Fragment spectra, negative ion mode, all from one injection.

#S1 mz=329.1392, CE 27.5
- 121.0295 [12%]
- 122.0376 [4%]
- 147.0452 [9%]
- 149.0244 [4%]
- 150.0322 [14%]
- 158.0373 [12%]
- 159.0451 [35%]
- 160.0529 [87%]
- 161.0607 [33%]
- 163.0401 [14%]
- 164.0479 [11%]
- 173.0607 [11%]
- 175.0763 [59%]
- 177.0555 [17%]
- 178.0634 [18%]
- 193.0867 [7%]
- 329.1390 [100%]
[M-H]- of C19H22O5; a weak lead is Imperanene, COc1cc(C=CC(CO)Cc2ccc(O)c(OC)c2)ccc1O or something close to it. Estimated probability 0.51.
Chance of each structure for C19H22O5 [M-H]-: 35% Imperanene, COc1cc(C=CC(CO)Cc2ccc(O)c(OC)c2)ccc1O; 65% not listed
Peaks: m/z 329.1390 C19H21O5- precursor; m/z 193.0867 C11H13O3-; m/z 178.0634 C10H10O3-•; m/z 177.0555 C10H9O3-; m/z 175.0763 C11H11O2-; m/z 173.0607 C11H9O2-; m/z 164.0479 C9H8O3-•; m/z 163.0401 C9H7O3-; m/z 161.0607 C10H9O2-; m/z 160.0529 C10H8O2-•; m/z 159.0451 C10H7O2-; m/z 158.0373 C10H6O2-•; m/z 150.0322 C8H6O3-•; m/z 149.0244 C8H5O3-; m/z 147.0452 C9H7O2-; m/z 121.0295 C7H5O2-

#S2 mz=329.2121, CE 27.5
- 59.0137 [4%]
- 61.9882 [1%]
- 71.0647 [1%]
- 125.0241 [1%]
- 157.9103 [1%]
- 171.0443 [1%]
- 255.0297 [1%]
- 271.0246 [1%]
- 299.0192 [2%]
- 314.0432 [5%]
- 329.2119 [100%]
Best ion formula, uncertain: C21H29O3-.

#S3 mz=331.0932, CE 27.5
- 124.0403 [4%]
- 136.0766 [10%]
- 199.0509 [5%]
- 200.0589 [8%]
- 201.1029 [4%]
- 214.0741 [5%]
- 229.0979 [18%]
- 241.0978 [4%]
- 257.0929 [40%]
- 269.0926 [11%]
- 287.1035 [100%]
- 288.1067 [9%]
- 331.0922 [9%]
Best ion formula, uncertain: C16H15N2O6-. Estimated probability 0.57.
Chance of each structure for C16H16N2O6 [M-H]-: 14% Nc1ccc(-c2ccc(N)c(OCC(=O)O)c2)cc1OCC(=O)O; 86% not listed
Peaks: m/z 331.0922 C16H15N2O6- precursor; m/z 287.1035 C15H15N2O4- loss of CO2; m/z 257.0929 C14H13N2O3- loss of C2H2O3; m/z 241.0978 C14H13N2O2- loss of C2H2O4; m/z 229.0979 C13H13N2O2-; m/z 201.1029 C12H13N2O-; m/z 199.0509 C11H7N2O2-; m/z 136.0766 C8H10NO-; m/z 124.0403 C6H6NO2-

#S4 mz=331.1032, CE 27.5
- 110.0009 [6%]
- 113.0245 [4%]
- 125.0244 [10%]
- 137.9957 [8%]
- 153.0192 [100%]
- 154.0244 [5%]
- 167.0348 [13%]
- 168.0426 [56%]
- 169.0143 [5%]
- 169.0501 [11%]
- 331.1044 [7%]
[M-H]- of C14H20O9; a weak lead is Koaburaside, COc1cc(OC2OC(CO)C(O)C(O)C2O)cc(OC)c1O or something close to it. Estimated probability 0.52.
Chance of each structure for C14H20O9 [M-H]-: 41% Koaburaside, COc1cc(OC2OC(CO)C(O)C(O)C2O)cc(OC)c1O; 7% Leonuriside A, COc1cc(O)cc(OC)c1OC1OC(CO)C(O)C(O)C1O; 52% not listed
Peaks: m/z 331.1044 C14H19O9- precursor; m/z 169.0501 C8H9O4-; m/z 169.0143 C7H5O5-; m/z 168.0426 C8H8O4-•; m/z 167.0348 C8H7O4-; m/z 153.0192 C7H5O4-; m/z 125.0244 C6H5O3-; m/z 113.0245 C5H5O3-

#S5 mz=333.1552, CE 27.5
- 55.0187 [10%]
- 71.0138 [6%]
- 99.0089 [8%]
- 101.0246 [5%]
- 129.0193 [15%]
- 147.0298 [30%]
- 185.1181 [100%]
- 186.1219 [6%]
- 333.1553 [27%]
Fragments with one fitting formula: 101.0246 C4H5O3-, 99.0089 C4H3O3-, 71.0138 C3H3O2-, 55.0187 C3H3O-. No confident formula. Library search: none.

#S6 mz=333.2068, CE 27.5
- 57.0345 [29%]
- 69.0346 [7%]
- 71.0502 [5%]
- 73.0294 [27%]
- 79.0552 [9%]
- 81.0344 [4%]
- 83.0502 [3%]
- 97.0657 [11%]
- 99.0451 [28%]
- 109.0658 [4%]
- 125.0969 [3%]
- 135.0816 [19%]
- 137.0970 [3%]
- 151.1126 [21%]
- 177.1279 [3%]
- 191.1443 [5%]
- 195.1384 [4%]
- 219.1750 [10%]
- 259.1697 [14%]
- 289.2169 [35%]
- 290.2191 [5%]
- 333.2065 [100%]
Composition C20H29O4-; not identified further. Estimated probability 1.00.
Peaks: m/z 333.2065 C20H29O4- precursor; m/z 219.1750 C15H23O-; m/z 191.1443 C13H19O-; m/z 151.1126 C10H15O-; m/z 137.0970 C9H13O-; m/z 135.0816 C9H11O-; m/z 125.0969 C8H13O-; m/z 109.0658 C7H9O-; m/z 99.0451 C5H7O2-; m/z 97.0657 C6H9O-; m/z 83.0502 C5H7O-; m/z 81.0344 C5H5O-; m/z 79.0552 C6H7-; m/z 73.0294 C3H5O2-; m/z 71.0502 C4H7O-; m/z 69.0346 C4H5O-; m/z 57.0345 C3H5O-

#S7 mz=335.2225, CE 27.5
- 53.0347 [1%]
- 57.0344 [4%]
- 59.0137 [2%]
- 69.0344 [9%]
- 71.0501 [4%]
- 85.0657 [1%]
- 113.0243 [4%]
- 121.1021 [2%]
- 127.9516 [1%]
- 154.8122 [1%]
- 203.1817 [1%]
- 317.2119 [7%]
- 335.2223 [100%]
Probably FA 20:4;O2, C20H32O4, as [M-H]-. Estimated probability 0.83.
Peaks: m/z 335.2223 C20H31O4- precursor; m/z 317.2119 C20H29O3- loss of H2O; m/z 203.1817 C15H23-; m/z 121.1021 C9H13-; m/z 113.0243 C5H5O3-; m/z 85.0657 C5H9O-; m/z 71.0501 C4H7O-; m/z 69.0344 C4H5O-; m/z 59.0137 C2H3O2-; m/z 57.0344 C3H5O-

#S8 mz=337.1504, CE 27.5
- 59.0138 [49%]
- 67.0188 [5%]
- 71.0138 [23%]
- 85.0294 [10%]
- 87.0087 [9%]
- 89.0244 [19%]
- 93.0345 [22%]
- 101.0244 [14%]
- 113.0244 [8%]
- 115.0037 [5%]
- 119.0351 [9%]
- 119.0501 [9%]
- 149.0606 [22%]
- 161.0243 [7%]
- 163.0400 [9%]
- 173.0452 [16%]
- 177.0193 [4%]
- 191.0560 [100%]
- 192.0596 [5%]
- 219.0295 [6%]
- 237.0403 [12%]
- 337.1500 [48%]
Best ion formula, uncertain: C14H25O9-. Estimated probability 0.89.
Peaks: m/z 337.1500 C14H25O9- precursor; m/z 191.0560 C7H11O6-; m/z 177.0193 C9H5O4-; m/z 173.0452 C7H9O5-; m/z 163.0400 C9H7O3-; m/z 161.0243 C9H5O3-; m/z 149.0606 C9H9O2-; m/z 119.0501 C8H7O-; m/z 119.0351 C4H7O4-; m/z 115.0037 C4H3O4-; m/z 113.0244 C5H5O3-; m/z 101.0244 C4H5O3-; m/z 93.0345 C6H5O-; m/z 89.0244 C3H5O3-; m/z 87.0087 C3H3O3-; m/z 85.0294 C4H5O2-; m/z 71.0138 C3H3O2-; m/z 67.0188 C4H3O-; m/z 59.0138 C2H3O2-

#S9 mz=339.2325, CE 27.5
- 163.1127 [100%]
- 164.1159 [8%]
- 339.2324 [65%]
[M-H]- of C23H32O2, probably 2,2`-Methylenebis(6-tert-butyl-p-cresol), Cc1cc(Cc2cc(C)cc(C(C)(C)C)c2O)c(O)c(C(C)(C)C)c1. Estimated probability 0.88.
Chance of each structure for C23H32O2 [M-H]-: 88% 2,2`-Methylenebis(6-tert-butyl-p-cresol), Cc1cc(Cc2cc(C)cc(C(C)(C)C)c2O)c(O)c(C(C)(C)C)c1; 12% not listed
Peaks: m/z 339.2324 C23H31O2- precursor; m/z 163.1127 C11H15O-

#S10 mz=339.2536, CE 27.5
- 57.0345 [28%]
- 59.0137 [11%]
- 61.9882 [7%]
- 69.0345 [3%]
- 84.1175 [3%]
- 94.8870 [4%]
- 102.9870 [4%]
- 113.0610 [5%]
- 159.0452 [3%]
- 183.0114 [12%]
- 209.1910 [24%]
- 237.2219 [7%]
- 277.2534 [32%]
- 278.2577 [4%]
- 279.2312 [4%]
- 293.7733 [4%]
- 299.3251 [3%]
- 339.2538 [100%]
Best ion formula, uncertain: C20H35O4-. Estimated probability 0.79.
Peaks: m/z 339.2538 C20H35O4- precursor; m/z 277.2534 C19H33O- loss of CH2O3; m/z 209.1910 C14H25O-; m/z 113.0610 C6H9O2-; m/z 69.0345 C4H5O-; m/z 59.0137 C2H3O2-; m/z 57.0345 C3H5O-

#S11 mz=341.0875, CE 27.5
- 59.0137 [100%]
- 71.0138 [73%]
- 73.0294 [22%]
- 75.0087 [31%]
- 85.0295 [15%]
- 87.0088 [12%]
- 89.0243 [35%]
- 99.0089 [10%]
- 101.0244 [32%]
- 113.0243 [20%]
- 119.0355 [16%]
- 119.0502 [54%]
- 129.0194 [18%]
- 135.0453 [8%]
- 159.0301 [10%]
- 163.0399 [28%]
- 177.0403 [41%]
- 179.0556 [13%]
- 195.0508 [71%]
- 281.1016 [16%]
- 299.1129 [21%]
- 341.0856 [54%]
Fragments with one fitting formula: 159.0301 C6H7O5-, 129.0194 C5H5O4-, 119.0502 C8H7O-, 119.0355 C4H7O4-, 113.0243 C5H5O3-, 101.0244 C4H5O3-, 99.0089 C4H3O3-, 89.0243 C3H5O3-, 87.0088 C3H3O3-, 85.0295 C4H5O2-, 75.0087 C2H3O3-, 73.0294 C3H5O2-, 71.0138 C3H3O2-, 59.0137 C2H3O2-. No confident formula. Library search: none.

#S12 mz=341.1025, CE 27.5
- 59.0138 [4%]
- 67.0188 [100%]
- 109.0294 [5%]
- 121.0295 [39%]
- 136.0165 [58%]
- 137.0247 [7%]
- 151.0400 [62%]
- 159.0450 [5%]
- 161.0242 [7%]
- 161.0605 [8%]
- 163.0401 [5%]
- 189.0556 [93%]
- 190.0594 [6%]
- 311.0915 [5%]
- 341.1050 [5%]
Best ion formula, uncertain: C19H17O6-. Estimated probability 0.81.
Peaks: m/z 341.1050 C19H17O6- precursor; m/z 189.0556 C11H9O3-; m/z 163.0401 C9H7O3-; m/z 161.0605 C10H9O2-; m/z 161.0242 C9H5O3-; m/z 159.0450 C10H7O2-; m/z 151.0400 C8H7O3-; m/z 137.0247 C7H5O3-; m/z 136.0165 C7H4O3-•; m/z 121.0295 C7H5O2-; m/z 109.0294 C6H5O2-; m/z 67.0188 C4H3O-; m/z 59.0138 C2H3O2-

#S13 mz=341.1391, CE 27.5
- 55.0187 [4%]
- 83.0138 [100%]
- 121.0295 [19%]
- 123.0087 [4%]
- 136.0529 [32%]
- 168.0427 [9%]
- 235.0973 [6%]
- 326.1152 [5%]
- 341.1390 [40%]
Tentatively COc1ccc(CC2COC(=O)C2Cc2ccc(O)cc2)cc1OC (C20H22O5, [M-H]-). Estimated probability 0.68.
Chance of each structure for C20H22O5 [M-H]-: 68% COc1ccc(CC2COC(=O)C2Cc2ccc(O)cc2)cc1OC; 3% COc1ccc(CC2COC(=O)C2Cc2ccccc2O)cc1OC; 29% not listed
Peaks: m/z 341.1390 C20H21O5- precursor; m/z 235.0973 C13H15O4-; m/z 136.0529 C8H8O2-•; m/z 121.0295 C7H5O2-; m/z 83.0138 C4H3O2-; m/z 55.0187 C3H3O-

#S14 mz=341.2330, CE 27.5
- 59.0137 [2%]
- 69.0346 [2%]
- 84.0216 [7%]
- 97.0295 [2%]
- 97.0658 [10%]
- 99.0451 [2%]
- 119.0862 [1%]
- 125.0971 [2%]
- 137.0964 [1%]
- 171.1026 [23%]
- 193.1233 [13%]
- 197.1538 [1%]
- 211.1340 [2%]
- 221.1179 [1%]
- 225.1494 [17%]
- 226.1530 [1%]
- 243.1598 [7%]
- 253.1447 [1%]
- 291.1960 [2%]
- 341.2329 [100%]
A weak lead: FA 18:2;O3 methyl ester, C19H34O5, [M-H]-. Estimated probability 0.57.
Peaks: m/z 341.2329 C19H33O5- precursor; m/z 253.1447 C14H21O4- loss of C5H12O; m/z 243.1598 C13H23O4- loss of C6H10O; m/z 225.1494 C13H21O3-; m/z 211.1340 C12H19O3-; m/z 193.1233 C12H17O2-; m/z 171.1026 C9H15O3-; m/z 125.0971 C8H13O-; m/z 119.0862 C9H11-; m/z 99.0451 C5H7O2-; m/z 97.0658 C6H9O-; m/z 97.0295 C5H5O2-; m/z 69.0346 C4H5O-; m/z 59.0137 C2H3O2-

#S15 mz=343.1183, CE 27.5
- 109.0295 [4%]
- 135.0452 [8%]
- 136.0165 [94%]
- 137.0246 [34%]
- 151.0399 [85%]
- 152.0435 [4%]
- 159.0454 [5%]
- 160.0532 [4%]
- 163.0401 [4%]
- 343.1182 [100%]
Tentatively COc1cc(C2OCC3C(c4ccc(O)c(O)c4)OCC23)ccc1O (C19H20O6, [M-H]-). Likely class: Furanoid lignans. Estimated probability 0.60.
Chance of each structure for C19H20O6 [M-H]-: 60% COc1cc(C2OCC3C(c4ccc(O)c(O)c4)OCC23)ccc1O; 40% not listed
Peaks: m/z 343.1182 C19H19O6- precursor; m/z 163.0401 C9H7O3-; m/z 159.0454 C10H7O2-; m/z 151.0399 C8H7O3-; m/z 137.0246 C7H5O3-; m/z 136.0165 C7H4O3-•; m/z 135.0452 C8H7O2-; m/z 109.0295 C6H5O2-

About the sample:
Species named by the depositors: Forsythia viridissima
MS platform: Q Exactive
Project: Reference metabolome of Forsythia viridissima, several tissues, redundant spectra removed
